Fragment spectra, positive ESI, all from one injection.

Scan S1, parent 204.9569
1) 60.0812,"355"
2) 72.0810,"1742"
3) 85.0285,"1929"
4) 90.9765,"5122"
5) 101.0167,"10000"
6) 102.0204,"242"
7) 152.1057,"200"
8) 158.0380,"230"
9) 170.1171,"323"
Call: Unknown. Retention 15 s.

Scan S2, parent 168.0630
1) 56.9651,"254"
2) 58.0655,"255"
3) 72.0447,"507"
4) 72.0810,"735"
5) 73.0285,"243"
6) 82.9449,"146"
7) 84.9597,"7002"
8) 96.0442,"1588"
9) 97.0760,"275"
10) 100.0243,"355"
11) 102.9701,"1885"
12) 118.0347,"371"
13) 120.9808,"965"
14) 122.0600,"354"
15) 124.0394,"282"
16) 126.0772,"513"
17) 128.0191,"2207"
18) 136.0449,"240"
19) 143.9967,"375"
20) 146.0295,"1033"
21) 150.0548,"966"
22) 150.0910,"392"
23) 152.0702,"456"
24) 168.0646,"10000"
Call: Fragments with one fitting formula: 96.0442 C5H6NO+, 72.0810 C4H10N+, 72.0447 C3H6NO+. Retention 15 s.

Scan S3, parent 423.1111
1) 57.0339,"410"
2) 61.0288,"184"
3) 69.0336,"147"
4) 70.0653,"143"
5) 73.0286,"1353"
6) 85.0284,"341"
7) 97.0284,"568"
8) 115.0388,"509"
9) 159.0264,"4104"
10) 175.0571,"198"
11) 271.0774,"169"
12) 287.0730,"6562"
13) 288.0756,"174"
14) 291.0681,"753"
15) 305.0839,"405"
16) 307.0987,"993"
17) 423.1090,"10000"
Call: Losses from the precursor: C5H8O4 to 291.0681. Fragments with one fitting formula: 115.0388 C5H7O3+, 97.0284 C5H5O2+, 85.0284 C4H5O2+, 73.0286 C3H5O2+, 57.0339 C3H5O+. Ranked ion formulas (unconfirmed): C20H23O8S+ (score 0.13, explains 84%); C21H19N4O4S+ (score 0.11, explains 89%). Retention 19 s.

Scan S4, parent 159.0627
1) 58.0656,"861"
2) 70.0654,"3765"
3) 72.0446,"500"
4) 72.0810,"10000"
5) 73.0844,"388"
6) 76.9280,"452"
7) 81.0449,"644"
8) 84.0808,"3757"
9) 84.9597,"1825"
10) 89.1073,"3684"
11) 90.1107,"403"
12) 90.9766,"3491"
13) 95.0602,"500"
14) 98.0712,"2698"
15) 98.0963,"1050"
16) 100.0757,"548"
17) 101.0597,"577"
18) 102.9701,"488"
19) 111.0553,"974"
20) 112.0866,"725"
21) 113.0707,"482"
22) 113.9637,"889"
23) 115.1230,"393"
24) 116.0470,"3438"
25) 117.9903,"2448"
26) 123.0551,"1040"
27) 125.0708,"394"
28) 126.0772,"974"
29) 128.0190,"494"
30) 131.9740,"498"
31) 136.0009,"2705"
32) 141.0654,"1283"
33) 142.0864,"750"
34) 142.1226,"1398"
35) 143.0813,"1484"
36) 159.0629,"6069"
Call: Fragments with one fitting formula: 111.0553 C5H7N2O+, 98.0712 C4H8N3+, 95.0602 C5H7N2+, 81.0449 C4H5N2+. Retention 16 s.

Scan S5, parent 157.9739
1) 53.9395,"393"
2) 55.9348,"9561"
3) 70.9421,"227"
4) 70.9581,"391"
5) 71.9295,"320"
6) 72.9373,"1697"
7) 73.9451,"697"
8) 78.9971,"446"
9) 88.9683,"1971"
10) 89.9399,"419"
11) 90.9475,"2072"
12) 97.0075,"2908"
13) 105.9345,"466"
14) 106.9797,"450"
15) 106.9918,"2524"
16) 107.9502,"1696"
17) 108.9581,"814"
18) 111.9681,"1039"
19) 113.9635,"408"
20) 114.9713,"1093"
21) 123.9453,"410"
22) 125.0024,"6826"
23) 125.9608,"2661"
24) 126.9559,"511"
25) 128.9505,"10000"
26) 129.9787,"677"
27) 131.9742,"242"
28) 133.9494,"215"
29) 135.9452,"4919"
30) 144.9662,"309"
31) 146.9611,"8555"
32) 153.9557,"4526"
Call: Reads as inorganic or metal-containing ion. Retention 9 s.

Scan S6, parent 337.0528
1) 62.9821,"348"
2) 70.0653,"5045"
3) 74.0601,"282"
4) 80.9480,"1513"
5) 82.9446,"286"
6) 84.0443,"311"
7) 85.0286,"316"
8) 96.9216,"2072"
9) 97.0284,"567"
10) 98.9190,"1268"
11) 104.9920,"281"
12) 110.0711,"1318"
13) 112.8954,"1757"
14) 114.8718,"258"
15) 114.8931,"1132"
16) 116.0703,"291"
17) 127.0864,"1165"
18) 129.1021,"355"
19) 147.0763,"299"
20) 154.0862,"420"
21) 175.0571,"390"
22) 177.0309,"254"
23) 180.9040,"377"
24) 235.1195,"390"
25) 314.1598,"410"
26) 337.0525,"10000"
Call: Fragments with one fitting formula: 147.0763 C5H11N2O3+, 129.1021 C6H13N2O+, 127.0864 C6H11N2O+, 116.0703 C5H10NO2+, 110.0711 C5H8N3+, 97.0284 C5H5O2+, 85.0286 C4H5O2+, 84.0443 C4H6NO+, 74.0601 C3H8NO+, 70.0653 C4H8N+. Retention 17 s.

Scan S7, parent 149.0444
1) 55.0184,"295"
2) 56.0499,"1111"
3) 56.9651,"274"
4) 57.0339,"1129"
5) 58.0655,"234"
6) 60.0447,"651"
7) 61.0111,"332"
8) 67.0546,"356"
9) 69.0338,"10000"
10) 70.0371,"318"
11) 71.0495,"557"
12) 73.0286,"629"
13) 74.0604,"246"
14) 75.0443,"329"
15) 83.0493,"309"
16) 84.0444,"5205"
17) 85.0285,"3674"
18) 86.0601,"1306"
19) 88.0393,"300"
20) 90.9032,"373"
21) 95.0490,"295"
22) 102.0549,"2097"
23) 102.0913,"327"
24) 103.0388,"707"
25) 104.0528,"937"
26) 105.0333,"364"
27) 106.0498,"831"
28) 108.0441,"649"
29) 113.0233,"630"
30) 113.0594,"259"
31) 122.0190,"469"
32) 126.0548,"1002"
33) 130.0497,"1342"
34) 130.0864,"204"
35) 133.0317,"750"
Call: Likely formula C5H8O5 ([M+H]+, ion C5H9O5+). Retention 20 s.
Chance of each structure for C5H8O5 [M+H]+: 20% Xylono-1,5-lactone, O=C1OCC(O)C(O)C1O; 11% Ribono-1,4-lactone, O=C1OC(CO)C(O)C1O; 6% apionolactone, O=C1OCC(O)(CO)C1O; 6% 2-dehydro-3-deoxy-arabinonic acid, O=C(O)C(=O)CC(O)CO; 57% not listed
Peaks: 57.0339: C3H5O+ (loss of C2H4O4); 69.0338: C4H5O+ (loss of CH4O4); 71.0495: C4H7O+ (loss of CH2O4); 73.0286: C3H5O2+ (loss of C2H4O3); 85.0285: C4H5O2+ (loss of CH2O2 + H2O); 103.0388: C4H7O3+ (loss of CH2O2); 113.0233: C5H5O3+ (loss of 2 H2O)

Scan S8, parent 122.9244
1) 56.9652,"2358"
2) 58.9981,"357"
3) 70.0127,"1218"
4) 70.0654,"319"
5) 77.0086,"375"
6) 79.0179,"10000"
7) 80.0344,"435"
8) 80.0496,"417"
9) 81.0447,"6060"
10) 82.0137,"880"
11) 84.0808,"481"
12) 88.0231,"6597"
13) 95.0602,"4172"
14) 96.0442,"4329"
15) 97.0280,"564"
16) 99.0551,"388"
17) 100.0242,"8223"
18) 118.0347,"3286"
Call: Unassigned. Retention 16 s.

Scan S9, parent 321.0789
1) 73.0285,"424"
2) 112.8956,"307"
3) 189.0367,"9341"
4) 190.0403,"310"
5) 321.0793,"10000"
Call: Losses from the precursor: C5H8O4 to 189.0367. Ranked ion formulas (unconfirmed): C10H18NaO10+ (score 0.65, explains 68%). Top candidate: [M+Na]+ of C10H18O10. Under C10H18NaO10+: fragment formulas: 189.0367 C5H10NaO6+, 73.0285 C3H5O2+. Retention 16 s.

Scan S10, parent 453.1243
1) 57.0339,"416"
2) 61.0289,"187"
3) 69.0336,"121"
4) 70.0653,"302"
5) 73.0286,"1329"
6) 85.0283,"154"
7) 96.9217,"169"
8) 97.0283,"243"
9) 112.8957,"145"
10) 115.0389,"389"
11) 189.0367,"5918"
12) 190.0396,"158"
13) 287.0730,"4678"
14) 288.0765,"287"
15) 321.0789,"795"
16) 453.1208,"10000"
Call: Fragments with one fitting formula: 115.0389 C5H7O3+, 73.0286 C3H5O2+, 70.0653 C4H8N+, 57.0339 C3H5O+. Ranked ion formulas (unconfirmed): C21H26ClN2O5S+ (score 0.25, explains 93%); C20H26N2O6PS+ (score 0.18, explains 90%). Retention 17 s.

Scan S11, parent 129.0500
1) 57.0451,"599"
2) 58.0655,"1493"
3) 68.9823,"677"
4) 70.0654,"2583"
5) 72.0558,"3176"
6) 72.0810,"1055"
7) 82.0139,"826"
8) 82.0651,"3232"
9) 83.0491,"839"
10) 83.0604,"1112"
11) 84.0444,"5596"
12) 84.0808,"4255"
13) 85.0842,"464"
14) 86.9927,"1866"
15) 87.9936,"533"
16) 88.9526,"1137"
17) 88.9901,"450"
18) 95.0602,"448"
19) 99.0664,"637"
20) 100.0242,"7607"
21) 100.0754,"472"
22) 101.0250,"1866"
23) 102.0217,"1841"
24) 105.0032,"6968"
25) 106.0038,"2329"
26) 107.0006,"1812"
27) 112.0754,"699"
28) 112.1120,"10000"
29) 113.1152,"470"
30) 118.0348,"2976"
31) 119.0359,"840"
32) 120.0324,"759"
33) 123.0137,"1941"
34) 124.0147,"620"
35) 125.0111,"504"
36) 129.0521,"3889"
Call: Fragments with one fitting formula: 83.0604 C4H7N2+, 82.0651 C5H8N+, 70.0654 C4H8N+, 57.0451 C2H5N2+. Retention 16 s.

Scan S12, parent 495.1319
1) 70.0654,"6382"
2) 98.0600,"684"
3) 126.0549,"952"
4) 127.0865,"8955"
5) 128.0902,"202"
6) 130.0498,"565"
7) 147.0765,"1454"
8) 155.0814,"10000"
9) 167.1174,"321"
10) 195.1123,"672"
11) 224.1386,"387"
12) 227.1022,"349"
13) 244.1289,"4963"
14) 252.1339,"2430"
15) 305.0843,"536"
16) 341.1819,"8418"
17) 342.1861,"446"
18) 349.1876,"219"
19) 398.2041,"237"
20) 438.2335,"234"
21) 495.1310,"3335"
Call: Fragments with one fitting formula: 155.0814 C7H11N2O2+, 147.0765 C5H11N2O3+, 130.0498 C5H8NO3+, 127.0865 C6H11N2O+, 126.0549 C6H8NO2+, 98.0600 C5H8NO+, 70.0654 C4H8N+. Retention 21 s.

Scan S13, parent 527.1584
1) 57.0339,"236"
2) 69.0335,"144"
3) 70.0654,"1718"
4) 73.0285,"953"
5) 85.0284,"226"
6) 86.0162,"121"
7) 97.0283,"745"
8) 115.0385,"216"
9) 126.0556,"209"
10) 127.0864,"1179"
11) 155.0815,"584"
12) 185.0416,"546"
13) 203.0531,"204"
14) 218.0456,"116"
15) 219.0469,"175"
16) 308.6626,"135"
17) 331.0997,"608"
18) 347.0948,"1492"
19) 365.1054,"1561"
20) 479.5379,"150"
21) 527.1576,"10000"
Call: Losses from the precursor: C6H10O5 to 365.1054, C6H12O6 to 347.0948, C12H20O10 to 203.0531. Fragments with one fitting formula: 155.0815 C7H11N2O2+, 127.0864 C6H11N2O+, 115.0385 C5H7O3+, 97.0283 C5H5O2+, 85.0284 C4H5O2+, 73.0285 C3H5O2+, 70.0654 C4H8N+, 69.0335 C4H5O+, 57.0339 C3H5O+. Retention 20 s.

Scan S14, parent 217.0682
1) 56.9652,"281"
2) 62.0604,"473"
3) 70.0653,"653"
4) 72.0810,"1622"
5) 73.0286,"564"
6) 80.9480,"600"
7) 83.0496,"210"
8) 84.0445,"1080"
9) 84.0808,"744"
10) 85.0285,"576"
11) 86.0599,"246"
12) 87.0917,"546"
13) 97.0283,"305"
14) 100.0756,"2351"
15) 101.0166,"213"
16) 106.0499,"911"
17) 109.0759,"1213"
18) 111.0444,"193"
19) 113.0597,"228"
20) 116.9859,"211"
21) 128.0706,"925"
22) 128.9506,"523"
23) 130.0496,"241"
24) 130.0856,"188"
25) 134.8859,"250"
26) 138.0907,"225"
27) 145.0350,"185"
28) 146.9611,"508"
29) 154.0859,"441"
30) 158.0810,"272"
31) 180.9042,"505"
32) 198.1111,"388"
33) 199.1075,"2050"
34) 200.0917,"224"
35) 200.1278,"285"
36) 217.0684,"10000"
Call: Fragments with one fitting formula: 109.0759 C6H9N2+, 106.0499 C3H8NO3+, 86.0599 C4H8NO+, 84.0445 C4H6NO+, 73.0286 C3H5O2+, 70.0653 C4H8N+, 62.0604 C2H8NO+. Retention 18 s.

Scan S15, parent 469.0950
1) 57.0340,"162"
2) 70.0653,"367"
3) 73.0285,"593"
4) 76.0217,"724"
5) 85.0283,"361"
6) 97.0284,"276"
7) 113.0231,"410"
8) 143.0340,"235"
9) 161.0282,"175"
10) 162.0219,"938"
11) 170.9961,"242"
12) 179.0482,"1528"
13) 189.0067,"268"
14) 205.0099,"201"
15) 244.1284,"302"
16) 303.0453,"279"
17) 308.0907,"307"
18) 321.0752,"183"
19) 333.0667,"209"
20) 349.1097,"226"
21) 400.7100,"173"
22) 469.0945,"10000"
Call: Fragments with one fitting formula: 143.0340 C6H7O4+, 113.0231 C5H5O3+, 97.0284 C5H5O2+, 85.0283 C4H5O2+, 73.0285 C3H5O2+, 70.0653 C4H8N+, 57.0340 C3H5O+. Retention 18 s.

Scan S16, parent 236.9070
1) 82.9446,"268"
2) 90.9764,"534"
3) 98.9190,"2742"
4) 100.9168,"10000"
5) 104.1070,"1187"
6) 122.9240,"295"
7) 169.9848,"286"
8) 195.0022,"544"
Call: Reads as inorganic or metal-containing ion. Retention 14 s.

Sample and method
Organism: Homo sapiens
MS platform: Q Exactive
Preparation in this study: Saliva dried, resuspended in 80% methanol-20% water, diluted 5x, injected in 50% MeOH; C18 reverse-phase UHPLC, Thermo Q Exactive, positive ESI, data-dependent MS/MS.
Sample metadata: time: 16:00 h; material: saliva; extract: 80% methanol
Data set: SEED - Saliva Dataset
